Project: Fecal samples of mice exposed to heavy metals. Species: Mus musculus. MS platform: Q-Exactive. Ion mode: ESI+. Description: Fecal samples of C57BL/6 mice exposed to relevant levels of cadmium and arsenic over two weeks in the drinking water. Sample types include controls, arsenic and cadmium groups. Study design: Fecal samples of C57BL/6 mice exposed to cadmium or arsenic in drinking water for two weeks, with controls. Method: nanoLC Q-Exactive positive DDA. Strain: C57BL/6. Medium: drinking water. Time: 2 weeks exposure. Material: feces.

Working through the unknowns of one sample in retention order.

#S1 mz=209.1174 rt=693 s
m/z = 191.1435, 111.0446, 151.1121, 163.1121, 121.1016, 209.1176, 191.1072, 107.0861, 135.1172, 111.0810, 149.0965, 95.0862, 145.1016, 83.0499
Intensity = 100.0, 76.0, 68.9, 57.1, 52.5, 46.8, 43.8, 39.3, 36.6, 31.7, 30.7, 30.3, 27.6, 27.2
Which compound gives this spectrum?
Ion formula C12H17O3+; adduct and structure open. Estimated probability 1.00.
Annotated peaks: 209.1176 = C12H17O3+ (precursor); 191.1072 = C12H15O2+ (loss of H2O); 163.1121 = C11H15O+ (loss of CH2O2); 151.1121 = C10H15O+ (loss of C2H2O2); 149.0965 = C10H13O+ (loss of C2H4O2); 145.1016 = C11H13+ (loss of CH2O2 + H2O); 135.1172 = C10H15+ (loss of C2H2O3); 121.1016 = C9H13+ (loss of C3H4O3); 111.0810 = C7H11O+ (loss of C5H6O2); 111.0446 = C6H7O2+ (loss of C6H10O); 107.0861 = C8H11+ (loss of C4H6O3); 95.0862 = C7H11+ (loss of C5H6O3); 83.0499 = C5H7O+ (loss of C7H10O2)

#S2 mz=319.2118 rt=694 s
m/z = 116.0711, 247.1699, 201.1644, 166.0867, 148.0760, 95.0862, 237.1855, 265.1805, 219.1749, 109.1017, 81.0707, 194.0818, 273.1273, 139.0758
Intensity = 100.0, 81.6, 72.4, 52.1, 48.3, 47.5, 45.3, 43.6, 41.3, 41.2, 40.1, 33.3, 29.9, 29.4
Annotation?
Mass differences fit 3 H2O to 265.1805. By mass alone: 116.0711 C5H10NO2+, 109.1017 C8H13+, 95.0862 C7H11+, 81.0707 C6H9+. Formula: undetermined. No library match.

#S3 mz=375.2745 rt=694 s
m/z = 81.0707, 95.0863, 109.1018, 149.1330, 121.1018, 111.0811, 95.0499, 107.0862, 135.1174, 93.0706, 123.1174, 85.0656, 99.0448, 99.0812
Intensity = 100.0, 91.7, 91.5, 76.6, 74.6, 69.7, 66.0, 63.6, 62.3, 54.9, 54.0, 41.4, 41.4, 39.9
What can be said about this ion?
C20H39O6+; most likely C20H38O6 as [M+H]+. No structure assigned. Estimated probability 0.83.
Annotated peaks: 149.1330 = C11H17+; 135.1174 = C10H15+; 123.1174 = C9H15+; 121.1018 = C9H13+; 111.0811 = C7H11O+; 109.1018 = C8H13+; 107.0862 = C8H11+; 99.0812 = C6H11O+; 99.0448 = C5H7O2+; 95.0863 = C7H11+; 95.0499 = C6H7O+; 93.0706 = C7H9+; 85.0656 = C5H9O+; 81.0707 = C6H9+

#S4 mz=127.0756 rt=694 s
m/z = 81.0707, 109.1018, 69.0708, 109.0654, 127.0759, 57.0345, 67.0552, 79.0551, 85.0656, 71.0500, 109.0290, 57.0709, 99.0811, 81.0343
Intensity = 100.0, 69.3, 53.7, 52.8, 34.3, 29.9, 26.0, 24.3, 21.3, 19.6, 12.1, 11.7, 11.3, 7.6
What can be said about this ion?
C7H11O2+; most likely C7H10O2 as [M+H]+. No structure assigned. Estimated probability 0.87.
Annotated peaks: 127.0759 = C7H11O2+ (precursor); 109.0654 = C7H9O+ (loss of H2O); 99.0811 = C6H11O+ (loss of CO); 85.0656 = C5H9O+ (loss of C2H2O); 81.0707 = C6H9+ (loss of CH2O2); 81.0343 = C5H5O+ (loss of C2H6O); 79.0551 = C6H7+ (loss of CH4O2); 71.0500 = C4H7O+ (loss of C3H4O); 69.0708 = C5H9+ (loss of C2H2O2); 67.0552 = C5H7+ (loss of C2H4O2); 57.0709 = C4H9+ (loss of C3H2O2); 57.0345 = C3H5O+ (loss of C4H6O)

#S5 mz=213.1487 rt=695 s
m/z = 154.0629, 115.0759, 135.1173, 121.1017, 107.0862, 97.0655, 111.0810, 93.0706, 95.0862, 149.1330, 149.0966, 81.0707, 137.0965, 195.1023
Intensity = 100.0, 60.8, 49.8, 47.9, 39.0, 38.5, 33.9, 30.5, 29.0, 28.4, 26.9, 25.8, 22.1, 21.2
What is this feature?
Ion formula C12H21O3+; adduct and structure open. Estimated probability 1.00.
Annotated peaks: 149.1330 = C11H17+ (loss of CH2O2 + H2O); 149.0966 = C10H13O+ (loss of C2H8O2); 137.0965 = C9H13O+ (loss of C3H8O2); 135.1173 = C10H15+ (loss of C2H6O3); 121.1017 = C9H13+ (loss of C3H8O3); 115.0759 = C6H11O2+ (loss of C6H10O); 111.0810 = C7H11O+ (loss of C5H10O2); 107.0862 = C8H11+ (loss of C4H10O3); 97.0655 = C6H9O+ (loss of C6H12O2); 95.0862 = C7H11+ (loss of C5H10O3); 93.0706 = C7H9+ (loss of C5H12O3); 81.0707 = C6H9+ (loss of C6H12O3)

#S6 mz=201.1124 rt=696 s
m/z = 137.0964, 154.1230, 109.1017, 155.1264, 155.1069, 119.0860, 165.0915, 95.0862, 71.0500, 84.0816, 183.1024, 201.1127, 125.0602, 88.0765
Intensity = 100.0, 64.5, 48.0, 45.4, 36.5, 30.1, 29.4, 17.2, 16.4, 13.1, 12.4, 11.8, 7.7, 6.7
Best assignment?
Mass differences fit H2O to 183.1024, 2 H2O to 165.0915, CH2O2 to 155.1069, CH2O2 + H2O to 137.0964. By mass alone: 109.1017 C8H13+, 95.0862 C7H11+, 84.0816 C5H10N+, 71.0500 C4H7O+. Formula: undetermined. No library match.

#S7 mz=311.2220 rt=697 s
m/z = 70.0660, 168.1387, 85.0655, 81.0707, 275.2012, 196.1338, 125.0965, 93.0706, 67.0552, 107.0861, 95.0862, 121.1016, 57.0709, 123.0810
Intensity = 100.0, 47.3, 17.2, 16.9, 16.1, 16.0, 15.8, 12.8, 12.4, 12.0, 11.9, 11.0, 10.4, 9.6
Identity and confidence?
Mass differences fit 2 H2O to 275.2012. By mass alone: 121.1016 C9H13+, 107.0861 C8H11+, 95.0862 C7H11+, 93.0706 C7H9+, 85.0655 C5H9O+, 81.0707 C6H9+, 70.0660 C4H8N+, 67.0552 C5H7+, 57.0709 C4H9+. Formula: undetermined. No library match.

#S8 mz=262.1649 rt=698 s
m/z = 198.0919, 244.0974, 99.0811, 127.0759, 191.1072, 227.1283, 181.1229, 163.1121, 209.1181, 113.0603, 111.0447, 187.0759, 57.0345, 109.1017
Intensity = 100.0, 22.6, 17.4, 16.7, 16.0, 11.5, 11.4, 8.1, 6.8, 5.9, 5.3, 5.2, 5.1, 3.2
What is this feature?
C12H24NO5+; most likely C12H20O5 as [M+NH4]+. No structure assigned. Some main peaks are unassigned, so the spectrum may be mixed.
